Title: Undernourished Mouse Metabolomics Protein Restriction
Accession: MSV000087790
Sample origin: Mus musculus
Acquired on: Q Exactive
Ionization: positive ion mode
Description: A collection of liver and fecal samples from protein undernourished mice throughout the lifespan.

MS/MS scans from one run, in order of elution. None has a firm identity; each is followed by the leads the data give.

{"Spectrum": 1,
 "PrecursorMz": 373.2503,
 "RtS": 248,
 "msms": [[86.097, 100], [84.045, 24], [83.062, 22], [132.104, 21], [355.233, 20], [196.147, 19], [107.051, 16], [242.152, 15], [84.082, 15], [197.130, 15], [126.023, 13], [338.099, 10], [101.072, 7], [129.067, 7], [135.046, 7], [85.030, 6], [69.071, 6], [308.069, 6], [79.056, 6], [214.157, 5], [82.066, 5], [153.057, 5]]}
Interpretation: Best ion formula, uncertain: C22H33N2O3+. Confidence 0.63.
Annotated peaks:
- 69.071 = C5H9+
- 83.062 = C4H7N2+
- 84.045 = C4H6NO+
- 84.082 = C5H10N+
- 85.030 = C4H5O2+
- 86.097 = C5H12N+

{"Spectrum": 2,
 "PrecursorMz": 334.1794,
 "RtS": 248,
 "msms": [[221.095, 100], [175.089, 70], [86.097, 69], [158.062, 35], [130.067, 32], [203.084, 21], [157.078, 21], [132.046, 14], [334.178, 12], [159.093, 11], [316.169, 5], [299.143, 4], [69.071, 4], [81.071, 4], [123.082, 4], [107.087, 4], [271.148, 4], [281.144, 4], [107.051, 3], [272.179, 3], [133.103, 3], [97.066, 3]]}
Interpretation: Best ion formula, uncertain: C17H24N3O4+. This scan alone may not settle the call.

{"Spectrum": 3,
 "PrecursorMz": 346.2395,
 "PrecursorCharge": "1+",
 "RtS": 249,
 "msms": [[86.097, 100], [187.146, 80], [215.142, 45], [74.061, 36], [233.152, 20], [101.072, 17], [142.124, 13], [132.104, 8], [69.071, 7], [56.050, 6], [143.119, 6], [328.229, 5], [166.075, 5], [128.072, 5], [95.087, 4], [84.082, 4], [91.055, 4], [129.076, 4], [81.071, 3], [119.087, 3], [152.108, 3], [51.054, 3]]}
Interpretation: Fragments with one fitting formula: 86.097 C5H12N+, 74.061 C3H8NO+, 69.071 C5H9+, 56.050 C3H6N+. Commonly read as 86.097 (leucine or isoleucine immonium), though other structures fit.

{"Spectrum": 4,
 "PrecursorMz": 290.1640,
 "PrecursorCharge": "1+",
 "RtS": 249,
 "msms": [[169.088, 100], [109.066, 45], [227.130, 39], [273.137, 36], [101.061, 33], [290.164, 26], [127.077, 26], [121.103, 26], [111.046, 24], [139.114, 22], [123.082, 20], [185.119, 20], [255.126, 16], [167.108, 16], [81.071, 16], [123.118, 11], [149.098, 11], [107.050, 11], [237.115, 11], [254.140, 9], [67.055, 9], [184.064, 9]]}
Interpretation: Mass differences fit NH3 to 273.137, H2O + NH3 to 255.126. Fragments with one fitting formula: 81.071 C6H9+, 67.055 C5H7+.

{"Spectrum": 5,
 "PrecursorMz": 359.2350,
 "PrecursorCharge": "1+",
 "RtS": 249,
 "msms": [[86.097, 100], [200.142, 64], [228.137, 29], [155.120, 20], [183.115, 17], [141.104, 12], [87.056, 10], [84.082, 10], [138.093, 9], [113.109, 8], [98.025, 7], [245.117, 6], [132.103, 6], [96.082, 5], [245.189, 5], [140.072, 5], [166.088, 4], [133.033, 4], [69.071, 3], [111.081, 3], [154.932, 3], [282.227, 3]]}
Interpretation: Fragments with one fitting formula: 96.082 C6H10N+, 87.056 C3H7N2O+, 86.097 C5H12N+, 84.082 C5H10N+. Commonly read as 86.097 (leucine or isoleucine immonium), though other structures fit.

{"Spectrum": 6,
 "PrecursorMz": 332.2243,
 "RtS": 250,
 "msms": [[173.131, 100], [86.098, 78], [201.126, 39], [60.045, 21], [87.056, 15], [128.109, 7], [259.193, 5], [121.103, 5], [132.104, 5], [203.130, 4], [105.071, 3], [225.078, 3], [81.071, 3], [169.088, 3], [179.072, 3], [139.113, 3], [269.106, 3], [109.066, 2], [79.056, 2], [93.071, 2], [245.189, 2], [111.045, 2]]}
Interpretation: Best ion formula, uncertain: C17H34NO3S+. The call may need more than this one scan. Some main peaks are unassigned, so the spectrum may be mixed.

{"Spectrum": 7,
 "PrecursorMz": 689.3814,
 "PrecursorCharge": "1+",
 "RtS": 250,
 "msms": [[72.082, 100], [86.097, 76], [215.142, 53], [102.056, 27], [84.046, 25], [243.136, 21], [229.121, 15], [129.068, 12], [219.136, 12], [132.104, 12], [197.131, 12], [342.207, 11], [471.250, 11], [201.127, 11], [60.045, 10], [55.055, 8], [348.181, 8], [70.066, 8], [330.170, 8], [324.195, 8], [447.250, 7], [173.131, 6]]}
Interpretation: Fragments with one fitting formula: 86.097 C5H12N+, 84.046 C4H6NO+, 72.082 C4H10N+, 70.066 C4H8N+, 60.045 C2H6NO+, 55.055 C4H7+. Commonly read as 86.097 (leucine or isoleucine immonium), 84.046 (glutamate or glutamine fragment), though other structures fit.

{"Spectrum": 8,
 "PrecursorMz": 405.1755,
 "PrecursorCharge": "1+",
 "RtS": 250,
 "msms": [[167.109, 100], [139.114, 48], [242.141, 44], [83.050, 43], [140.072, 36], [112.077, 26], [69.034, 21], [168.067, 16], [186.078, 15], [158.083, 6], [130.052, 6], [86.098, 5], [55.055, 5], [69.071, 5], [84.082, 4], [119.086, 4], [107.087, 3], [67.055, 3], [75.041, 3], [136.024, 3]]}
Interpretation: Fragments with one fitting formula: 83.050 C5H7O+, 69.034 C4H5O+.

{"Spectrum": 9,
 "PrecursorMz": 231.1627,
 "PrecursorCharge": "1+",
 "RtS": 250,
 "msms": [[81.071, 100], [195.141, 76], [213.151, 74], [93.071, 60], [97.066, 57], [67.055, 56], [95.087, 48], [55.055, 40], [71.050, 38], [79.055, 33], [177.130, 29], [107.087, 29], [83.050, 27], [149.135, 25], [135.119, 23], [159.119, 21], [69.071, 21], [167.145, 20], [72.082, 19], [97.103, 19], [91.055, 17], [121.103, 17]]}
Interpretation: Mass differences fit H2O to 213.151, 2 H2O to 195.141, 3 H2O to 177.130. Fragments with one fitting formula: 81.071 C6H9+, 72.082 C4H10N+, 69.071 C5H9+, 67.055 C5H7+, 55.055 C4H7+.

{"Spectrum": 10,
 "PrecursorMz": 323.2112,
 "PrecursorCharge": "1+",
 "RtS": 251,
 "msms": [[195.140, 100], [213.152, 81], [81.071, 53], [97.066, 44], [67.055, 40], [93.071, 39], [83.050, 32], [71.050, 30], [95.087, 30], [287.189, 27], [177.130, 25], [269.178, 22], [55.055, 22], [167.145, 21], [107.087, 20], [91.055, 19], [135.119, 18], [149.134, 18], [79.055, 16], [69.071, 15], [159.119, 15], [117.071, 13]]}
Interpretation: Mass differences fit 2 H2O to 287.189. Fragments with one fitting formula: 95.087 C7H11+, 91.055 C7H7+, 81.071 C6H9+, 79.055 C6H7+, 71.050 C4H7O+, 69.071 C5H9+, 67.055 C5H7+, 55.055 C4H7+. Commonly read as 91.055 (benzyl or tropylium), though other structures fit.

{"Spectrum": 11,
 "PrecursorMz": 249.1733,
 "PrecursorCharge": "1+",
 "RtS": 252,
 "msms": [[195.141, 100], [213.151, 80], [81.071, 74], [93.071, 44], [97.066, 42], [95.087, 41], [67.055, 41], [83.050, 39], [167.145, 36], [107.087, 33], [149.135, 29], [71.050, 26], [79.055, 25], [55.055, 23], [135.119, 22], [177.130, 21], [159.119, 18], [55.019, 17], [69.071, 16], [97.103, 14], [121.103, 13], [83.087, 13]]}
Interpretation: Mass differences fit 2 H2O to 213.151, 3 H2O to 195.141. Fragments with one fitting formula: 83.087 C6H11+, 71.050 C4H7O+, 69.071 C5H9+, 55.055 C4H7+.

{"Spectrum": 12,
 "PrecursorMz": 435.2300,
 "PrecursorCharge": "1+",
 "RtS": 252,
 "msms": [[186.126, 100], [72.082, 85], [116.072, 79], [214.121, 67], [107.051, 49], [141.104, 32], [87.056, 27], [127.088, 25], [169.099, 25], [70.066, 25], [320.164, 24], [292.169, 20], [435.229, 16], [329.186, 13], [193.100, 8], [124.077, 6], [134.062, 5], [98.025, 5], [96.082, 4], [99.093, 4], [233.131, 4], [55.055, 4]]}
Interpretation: Fragments with one fitting formula: 87.056 C3H7N2O+, 72.082 C4H10N+, 70.066 C4H8N+. Commonly read as 70.066 (proline immonium), though other structures fit.

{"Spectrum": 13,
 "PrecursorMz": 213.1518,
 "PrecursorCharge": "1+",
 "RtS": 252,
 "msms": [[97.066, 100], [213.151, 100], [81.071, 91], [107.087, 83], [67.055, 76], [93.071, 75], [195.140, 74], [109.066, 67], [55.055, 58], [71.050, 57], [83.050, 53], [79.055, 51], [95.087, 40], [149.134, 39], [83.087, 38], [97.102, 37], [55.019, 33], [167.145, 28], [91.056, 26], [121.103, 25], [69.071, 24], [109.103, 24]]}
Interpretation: Mass differences fit H2O to 195.140, CH2O2 to 167.145, CH2O2 + H2O to 149.134.

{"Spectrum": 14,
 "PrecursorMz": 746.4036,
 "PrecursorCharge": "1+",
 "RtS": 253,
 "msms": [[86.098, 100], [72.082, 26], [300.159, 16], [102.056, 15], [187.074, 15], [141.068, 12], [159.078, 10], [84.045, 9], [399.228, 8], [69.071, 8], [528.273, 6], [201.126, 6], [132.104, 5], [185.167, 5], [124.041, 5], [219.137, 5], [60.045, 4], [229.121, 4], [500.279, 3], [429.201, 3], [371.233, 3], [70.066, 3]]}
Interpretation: Fragments with one fitting formula: 86.098 C5H12N+, 84.045 C4H6NO+, 72.082 C4H10N+, 69.071 C5H9+. Commonly read as 86.098 (leucine or isoleucine immonium), though other structures fit.

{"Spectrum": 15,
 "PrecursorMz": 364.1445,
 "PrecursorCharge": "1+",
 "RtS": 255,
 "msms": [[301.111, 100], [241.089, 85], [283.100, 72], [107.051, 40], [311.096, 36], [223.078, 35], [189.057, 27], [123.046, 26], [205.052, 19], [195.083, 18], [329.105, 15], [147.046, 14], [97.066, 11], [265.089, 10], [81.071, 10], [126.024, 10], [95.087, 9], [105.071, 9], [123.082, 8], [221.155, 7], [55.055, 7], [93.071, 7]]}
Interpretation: C15H26NO7S+; most likely C15H25NO7S as [M+H]+. No structure assigned. This scan alone may not settle the call. Confidence 0.75.
Chance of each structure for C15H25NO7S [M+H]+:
- NC(CSC(CC(=O)CCCCCCCC(=O)O)C(=O)O)C(=O)O (in silico), p=12%
- none of these, p=88%
Annotated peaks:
- 55.055 = C4H7+
- 81.071 = C6H9+
- 95.087 = C7H11+
- 97.066 = C6H9O+
- 105.071 = C8H9+
- 195.083 = C11H15OS+
- 223.078 = C12H15O2S+
- 241.089 = C12H17O3S+
- 265.089 = C14H17O3S+
- 283.100 = C14H19O4S+
- 301.111 = C14H21O5S+
- 311.096 = C15H19O5S+
- 329.105 = C15H21O6S+
